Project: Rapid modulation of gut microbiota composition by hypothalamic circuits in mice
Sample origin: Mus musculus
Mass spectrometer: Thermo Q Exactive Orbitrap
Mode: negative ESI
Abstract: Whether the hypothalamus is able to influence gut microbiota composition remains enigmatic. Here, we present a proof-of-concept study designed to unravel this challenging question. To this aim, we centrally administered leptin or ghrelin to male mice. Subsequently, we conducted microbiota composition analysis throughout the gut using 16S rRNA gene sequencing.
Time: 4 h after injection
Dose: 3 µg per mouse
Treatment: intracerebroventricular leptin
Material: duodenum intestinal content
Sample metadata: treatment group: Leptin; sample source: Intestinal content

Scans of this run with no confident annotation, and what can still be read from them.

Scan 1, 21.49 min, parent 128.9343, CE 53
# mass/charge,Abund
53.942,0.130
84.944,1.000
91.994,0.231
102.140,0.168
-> Reads as inorganic or metal-containing ion. This scan alone may not settle the call. Confidence 0.78. The spectrum may be mixed.

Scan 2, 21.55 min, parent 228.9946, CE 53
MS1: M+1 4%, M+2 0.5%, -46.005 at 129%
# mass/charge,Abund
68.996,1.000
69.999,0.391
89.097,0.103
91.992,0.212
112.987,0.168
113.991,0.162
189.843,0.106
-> Tentative composition C4H3F6O4-. This scan alone may not settle the call. Confidence 0.82.
Annotated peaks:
  68.996 CF3-

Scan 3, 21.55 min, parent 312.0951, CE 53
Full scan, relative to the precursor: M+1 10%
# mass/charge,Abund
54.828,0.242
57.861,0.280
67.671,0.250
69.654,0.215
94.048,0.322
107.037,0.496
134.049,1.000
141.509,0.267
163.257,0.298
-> Tentative composition C11H14N5O6-. This scan alone may not settle the call. Some main peaks are unassigned, so the spectrum may be mixed.

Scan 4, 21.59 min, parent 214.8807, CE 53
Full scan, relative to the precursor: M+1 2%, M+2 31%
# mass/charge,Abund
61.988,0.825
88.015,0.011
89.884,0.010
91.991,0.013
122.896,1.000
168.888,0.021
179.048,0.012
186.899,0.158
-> Reads as inorganic or metal-containing ion. Confidence 0.80.

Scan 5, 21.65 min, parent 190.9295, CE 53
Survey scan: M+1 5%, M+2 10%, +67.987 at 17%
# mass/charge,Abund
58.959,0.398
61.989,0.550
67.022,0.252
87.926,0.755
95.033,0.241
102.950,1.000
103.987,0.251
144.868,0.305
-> Reads as inorganic or metal-containing ion. Confidence 0.80.

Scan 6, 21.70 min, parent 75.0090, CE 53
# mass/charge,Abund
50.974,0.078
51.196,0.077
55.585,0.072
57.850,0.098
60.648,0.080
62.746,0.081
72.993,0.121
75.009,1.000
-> Likely formula C2H4O3 ([M-H]-, ion C2H3O3-).

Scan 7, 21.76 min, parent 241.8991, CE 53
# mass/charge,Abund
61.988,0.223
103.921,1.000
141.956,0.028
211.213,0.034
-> Reads as inorganic or metal-containing ion. Confidence 0.65.

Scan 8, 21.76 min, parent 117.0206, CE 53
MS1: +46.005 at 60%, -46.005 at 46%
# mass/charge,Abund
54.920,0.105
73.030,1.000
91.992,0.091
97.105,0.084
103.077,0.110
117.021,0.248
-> Neutral losses: CO2 to 73.030. By mass alone: 73.030 C3H5O2-.
